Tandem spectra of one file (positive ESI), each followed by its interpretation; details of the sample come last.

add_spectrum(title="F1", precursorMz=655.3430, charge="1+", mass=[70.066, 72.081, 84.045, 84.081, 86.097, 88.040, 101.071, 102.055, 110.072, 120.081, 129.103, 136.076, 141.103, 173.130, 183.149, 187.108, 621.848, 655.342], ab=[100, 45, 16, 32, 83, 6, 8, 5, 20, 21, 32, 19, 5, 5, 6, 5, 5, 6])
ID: Likely formula C31H48N6O8 ([M+Na]+, ion C31H48N6NaO8+). This ion alone may not settle the call. Confidence 0.84. Elutes at 3.4 min.
Peak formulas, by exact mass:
- 70.066: C4H8N+
- 72.081: C4H10N+
- 84.045: C4H6NO+
- 84.081: C5H10N+
- 86.097: C5H12N+
- 88.040: C3H6NO2+
- 101.071: C4H9N2O+
- 102.055: C4H8NO2+
- 110.072: C5H8N3+
- 120.081: C8H10N+
- 129.103: C6H13N2O+
- 136.076: C8H10NO+
- 141.103: C7H13N2O+
- 183.149: C10H19N2O+
- 187.108: C8H15N2O3+
- 655.342: C31H48N6NaO8+ precursor

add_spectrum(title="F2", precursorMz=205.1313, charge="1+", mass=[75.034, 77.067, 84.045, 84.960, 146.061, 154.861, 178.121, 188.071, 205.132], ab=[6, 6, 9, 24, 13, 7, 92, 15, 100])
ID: Ion formula probably C10H18N2NaO+. Confidence 0.58. Elutes at 3.3 min.
Peak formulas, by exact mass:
- 84.045: C4H6NO+
- 178.121: C9H17NNaO+ loss of HCN
- 205.132: C10H18N2NaO+ precursor

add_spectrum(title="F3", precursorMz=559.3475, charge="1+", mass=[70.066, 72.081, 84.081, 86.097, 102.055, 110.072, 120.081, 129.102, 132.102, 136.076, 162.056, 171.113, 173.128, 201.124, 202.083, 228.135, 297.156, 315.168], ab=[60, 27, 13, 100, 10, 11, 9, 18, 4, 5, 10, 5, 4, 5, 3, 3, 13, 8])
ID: Likely formula C25H46N6O8 ([M+H]+, ion C25H47N6O8+). Confidence 0.90. Elutes at 3.1 min.
Peak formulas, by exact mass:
- 70.066: C4H8N+
- 72.081: C4H10N+
- 84.081: C5H10N+
- 86.097: C5H12N+
- 102.055: C4H8NO2+
- 110.072: C5H8N3+
- 120.081: C8H10N+
- 129.102: C6H13N2O+
- 132.102: C6H14NO2+
- 136.076: C8H10NO+
- 162.056: C9H8NO2+
- 171.113: C8H15N2O2+
- 201.124: C9H17N2O3+
- 297.156: C13H21N4O4+
- 315.168: C13H23N4O5+

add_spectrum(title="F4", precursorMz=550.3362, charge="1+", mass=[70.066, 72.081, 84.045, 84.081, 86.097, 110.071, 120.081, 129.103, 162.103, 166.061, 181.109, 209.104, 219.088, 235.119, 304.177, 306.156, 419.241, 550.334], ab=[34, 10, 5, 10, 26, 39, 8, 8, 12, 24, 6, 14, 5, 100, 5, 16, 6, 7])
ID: Likely formula C26H43N7O6 ([M+H]+, ion C26H44N7O6+). Class: Polypeptides. This scan alone may not settle the call. Confidence 0.87. Elutes at 3.0 min.
Peak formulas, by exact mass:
- 70.066: C4H8N+
- 72.081: C4H10N+
- 84.045: C4H6NO+
- 84.081: C5H10N+
- 86.097: C5H12N+
- 110.071: C5H8N3+
- 120.081: C8H10N+
- 129.103: C6H13N2O+
- 162.103: C9H12N3+
- 166.061: C7H8N3O2+
- 181.109: C8H13N4O+
- 209.104: C9H13N4O2+
- 219.088: C10H11N4O2+
- 235.119: C11H15N4O2+
- 304.177: C15H22N5O2+
- 306.156: C14H20N5O3+
- 419.241: C20H31N6O4+
- 550.334: C26H44N7O6+ precursor

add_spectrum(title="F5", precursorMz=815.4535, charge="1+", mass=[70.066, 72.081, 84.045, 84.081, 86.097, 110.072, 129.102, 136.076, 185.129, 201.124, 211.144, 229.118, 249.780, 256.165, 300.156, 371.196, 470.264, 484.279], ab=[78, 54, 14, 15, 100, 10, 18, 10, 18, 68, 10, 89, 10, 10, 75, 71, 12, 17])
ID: Fragments with one fitting formula: 136.076 C8H10NO+, 129.102 C6H13N2O+, 86.097 C5H12N+, 84.081 C5H10N+, 84.045 C4H6NO+, 72.081 C4H10N+, 70.066 C4H8N+. Possible markers: 86.097 (leucine or isoleucine immonium), 84.081 (lysine or pipecolate immonium), 70.066 (proline immonium). Elutes at 3.3 min.

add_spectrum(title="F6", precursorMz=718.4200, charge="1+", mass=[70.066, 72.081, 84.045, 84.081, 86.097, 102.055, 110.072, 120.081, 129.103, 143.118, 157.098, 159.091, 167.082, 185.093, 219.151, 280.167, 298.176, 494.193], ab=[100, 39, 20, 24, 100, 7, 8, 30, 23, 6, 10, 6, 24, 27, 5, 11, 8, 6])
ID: Ion formula probably C30H65NNaO16+. This ion alone may not settle the call. Confidence 0.87. Elutes at 3.3 min.
Peak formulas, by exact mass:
- 70.066: C4H8N+
- 72.081: C4H10N+
- 84.045: C4H6NO+
- 84.081: C5H10N+
- 86.097: C5H12N+
- 102.055: C4H8NO2+
- 120.081: C8H10N+

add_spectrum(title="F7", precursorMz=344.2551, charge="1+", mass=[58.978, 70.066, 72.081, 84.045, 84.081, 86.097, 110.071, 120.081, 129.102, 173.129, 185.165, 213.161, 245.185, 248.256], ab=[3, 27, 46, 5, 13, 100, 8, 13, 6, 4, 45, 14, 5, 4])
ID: [M+H]+ of C17H33N3O4; a weak lead is Val-Leu-Ile, CCC(C)C(NC(=O)C(CC(C)C)NC(=O)C(N)C(C)C)C(=O)O or something close to it. Class: Polypeptides. Confidence 0.51. Elutes at 2.9 min.
Chance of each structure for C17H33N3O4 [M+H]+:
- Val-Ile-Ile, CCC(C)C(NC(=O)C(NC(=O)C(N)C(C)C)C(C)CC)C(=O)O, p=6%
- Val-Ile-Leu, CCC(C)C(NC(=O)C(N)C(C)C)C(=O)NC(CC(C)C)C(=O)O, p=4%
- Val-Leu-Ile, CCC(C)C(NC(=O)C(CC(C)C)NC(=O)C(N)C(C)C)C(=O)O, p=3%
- other, p=87%
Peak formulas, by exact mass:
- 70.066: C4H8N+
- 72.081: C4H10N+
- 84.045: C4H6NO+
- 84.081: C5H10N+
- 86.097: C5H12N+
- 110.071: C5H8N3+
- 120.081: C8H10N+
- 129.102: C6H13N2O+
- 185.165: C10H21N2O+
- 213.161: C11H21N2O2+

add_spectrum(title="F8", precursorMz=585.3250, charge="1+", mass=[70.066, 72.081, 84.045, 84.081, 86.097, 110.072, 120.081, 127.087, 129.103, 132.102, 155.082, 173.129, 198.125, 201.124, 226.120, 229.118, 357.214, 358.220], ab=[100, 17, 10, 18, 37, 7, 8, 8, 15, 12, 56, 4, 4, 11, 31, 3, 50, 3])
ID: Likely formula C26H44N6O9 ([M+H]+, ion C26H45N6O9+). Class: Polypeptides. Confidence 0.89. Elutes at 3.0 min.
Peak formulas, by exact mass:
- 70.066: C4H8N+
- 72.081: C4H10N+
- 84.045: C4H6NO+
- 84.081: C5H10N+
- 86.097: C5H12N+
- 110.072: C5H8N3+
- 120.081: C8H10N+
- 127.087: C6H11N2O+
- 129.103: C6H13N2O+
- 132.102: C6H14NO2+
- 155.082: C7H11N2O2+
- 173.129: C8H17N2O2+
- 201.124: C9H17N2O3+
- 226.120: C10H16N3O3+
- 357.214: C16H29N4O5+

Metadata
Organism: Mus musculus
Mass spectrometer: Q Exactive
Extract: methanol-water (1:1)
Method: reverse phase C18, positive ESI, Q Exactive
Dataset: ABX 3D Mouse Plates 1-16
